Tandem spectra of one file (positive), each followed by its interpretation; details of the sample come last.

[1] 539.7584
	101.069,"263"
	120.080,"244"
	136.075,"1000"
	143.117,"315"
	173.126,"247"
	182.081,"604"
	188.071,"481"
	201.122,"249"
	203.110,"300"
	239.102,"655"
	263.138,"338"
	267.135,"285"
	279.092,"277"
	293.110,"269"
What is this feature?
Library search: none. No formula scored well. Fragments with one fitting formula: 120.080 C8H10N+. Commonly read as 120.080 (phenylalanine immonium), though other structures fit. Retention 3.4 min.

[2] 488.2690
	120.081,"603" [C8H10N+]
	173.130,"213"
	197.127,"308" [C8H15N5O+•]
	201.124,"1000"
	215.139,"751" [C10H19N2O3+]
	225.126,"208"
	229.118,"382" [C10H17N2O4+]
	242.150,"311" [C11H20N3O3+]
	243.136,"494" [C14H17N3O+•]
	245.077,"523" [C9H13N2O6+]
	245.184,"213"
	260.163,"248"
	263.137,"381"
	357.181,"212" [C20H25N2O4+]
Best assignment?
Best ion formula, uncertain: C21H38N5O8+. A better scan would help confirm this. Retention 3.4 min.

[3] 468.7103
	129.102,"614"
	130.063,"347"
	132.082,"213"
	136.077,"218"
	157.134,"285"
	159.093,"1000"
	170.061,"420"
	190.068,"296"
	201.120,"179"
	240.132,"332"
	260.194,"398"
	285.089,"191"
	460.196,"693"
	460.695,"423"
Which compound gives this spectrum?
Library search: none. No formula scored well. Fragments with one fitting formula: 129.102 C6H13N2O+. Retention 3.4 min.

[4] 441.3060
	86.098,"107"
	110.067,"136"
	120.083,"417"
	126.054,"113" [C6H8NO2+]
	129.102,"132" [C6H13N2O+]
	132.102,"86" [C6H14NO2+]
	183.151,"125"
	187.142,"86"
	201.126,"99" [C14H17O+]
	202.112,"93"
	210.123,"86" [C10H16N3O2+]
	215.139,"1000" [C10H19N2O3+]
	305.164,"103"
	358.695,"88"
Identity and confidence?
Best ion formula, uncertain: C22H41N4O5+. A better scan would help confirm this. Retention 3.5 min.

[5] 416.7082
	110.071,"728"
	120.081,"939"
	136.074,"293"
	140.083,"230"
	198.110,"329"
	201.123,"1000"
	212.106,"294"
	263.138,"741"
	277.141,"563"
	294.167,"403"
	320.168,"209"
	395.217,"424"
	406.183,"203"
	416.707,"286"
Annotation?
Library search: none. No formula scored well. Fragments with one fitting formula: 120.081 C8H10N+. Commonly read as 120.081 (phenylalanine immonium), though other structures fit. Retention 3.5 min.

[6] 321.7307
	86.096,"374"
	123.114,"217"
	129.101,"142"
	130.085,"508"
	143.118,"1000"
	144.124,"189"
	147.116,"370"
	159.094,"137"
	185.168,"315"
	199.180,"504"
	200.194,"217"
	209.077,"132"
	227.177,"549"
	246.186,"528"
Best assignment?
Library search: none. No formula scored well. Fragments with one fitting formula: 86.096 C5H12N+. Commonly read as 86.096 (leucine or isoleucine immonium), though other structures fit. Retention 3.5 min.

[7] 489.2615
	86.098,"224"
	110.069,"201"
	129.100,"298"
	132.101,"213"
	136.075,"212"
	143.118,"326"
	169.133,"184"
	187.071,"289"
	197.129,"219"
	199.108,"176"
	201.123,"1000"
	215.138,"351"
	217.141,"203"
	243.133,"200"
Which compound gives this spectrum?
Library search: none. No formula scored well. Fragments with one fitting formula: 169.133 C9H17N2O+. Retention 3.5 min.

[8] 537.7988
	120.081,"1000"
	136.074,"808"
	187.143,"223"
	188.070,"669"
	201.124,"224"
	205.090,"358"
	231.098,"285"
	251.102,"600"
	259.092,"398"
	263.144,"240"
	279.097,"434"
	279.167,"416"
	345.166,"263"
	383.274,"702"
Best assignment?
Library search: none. No formula scored well. Fragments with one fitting formula: 120.081 C8H10N+. Commonly read as 120.081 (phenylalanine immonium), though other structures fit. Retention 3.5 min.

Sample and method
Organism: Homo sapiens
Instrument: maXis
Study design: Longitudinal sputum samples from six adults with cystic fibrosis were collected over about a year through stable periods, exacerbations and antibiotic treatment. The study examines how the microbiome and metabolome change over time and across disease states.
Method: Bruker maXis Impact II, C18 reversed-phase LC-MS/MS
Clinical group: cystic fibrosis
Extract: ethyl acetate and methanol
Material: sputum
Study: Longitudinal CF Sputum Samples
Accession: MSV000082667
